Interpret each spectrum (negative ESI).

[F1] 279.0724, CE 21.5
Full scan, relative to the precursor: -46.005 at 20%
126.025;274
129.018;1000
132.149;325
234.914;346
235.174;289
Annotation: Ion formula C10H15O9-; adduct and structure open. This scan alone may not settle the call. Retention time: 2.4 min.

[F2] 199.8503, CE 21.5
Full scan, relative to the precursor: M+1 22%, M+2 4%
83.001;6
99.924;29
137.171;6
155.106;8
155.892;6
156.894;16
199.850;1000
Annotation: Likely inorganic or metal-containing ion. (p = 0.80). Retention time: 2.5 min.

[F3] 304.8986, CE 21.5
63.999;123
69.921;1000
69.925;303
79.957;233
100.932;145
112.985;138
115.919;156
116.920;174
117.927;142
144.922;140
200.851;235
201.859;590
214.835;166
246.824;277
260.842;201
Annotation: Likely inorganic or metal-containing ion. (p = 0.80) The spectrum may be mixed. Retention time: 2.4 min.

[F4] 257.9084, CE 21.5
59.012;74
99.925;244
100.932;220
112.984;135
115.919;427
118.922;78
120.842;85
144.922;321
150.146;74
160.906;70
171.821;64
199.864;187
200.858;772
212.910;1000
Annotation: Likely inorganic or metal-containing ion. (p = 0.80). Retention time: 2.4 min.

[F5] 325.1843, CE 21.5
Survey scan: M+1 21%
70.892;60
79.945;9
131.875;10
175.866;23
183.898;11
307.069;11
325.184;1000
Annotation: Ion formula C18H29O3S-; adduct and structure open. This scan alone may not settle the call. Retention time: 2.5 min.

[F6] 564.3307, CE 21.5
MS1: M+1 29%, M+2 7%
56.036;55
279.233;386 C18H31O2-
504.310;1000 C25H47NO7P- loss of C2H4O2
Annotation: Likely formula C26H50NO7P ([M+HCOO]-, ion C27H51NO9P-). Likely class: Glycerophospholipids. (p = 0.97). Retention time: 2.5 min.

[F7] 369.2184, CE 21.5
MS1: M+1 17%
233.166;1000 C14H21N2O-
246.847;523
295.182;733 C19H23N2O- loss of C3H6O2
Annotation: Best ion formula, uncertain: C22H29N2O3-. This scan alone may not settle the call. (p = 0.87). Retention time: 2.5 min.

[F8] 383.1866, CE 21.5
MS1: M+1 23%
66.896;65
108.020;638
120.020;116
219.175;1000 C15H23O-
314.862;77
358.425;70
Annotation: Best ion formula, uncertain: C23H27O5-. (p = 0.78). Retention time: 2.4 min.

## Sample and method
Organism or sample type: Solanum lycopersicum
Acquired on: Thermo Q Exactive Plus Orbitrap
Preparation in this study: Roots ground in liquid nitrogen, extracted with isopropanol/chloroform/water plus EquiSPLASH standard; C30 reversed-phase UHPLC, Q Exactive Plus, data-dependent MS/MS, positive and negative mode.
This injection: extract: isopropanol/chloroform/methanol lipid extraction; strain: Moneymaker; material: roots; method: C30 reversed phase, negative mode; treatment: control (no waterlogging)
Project: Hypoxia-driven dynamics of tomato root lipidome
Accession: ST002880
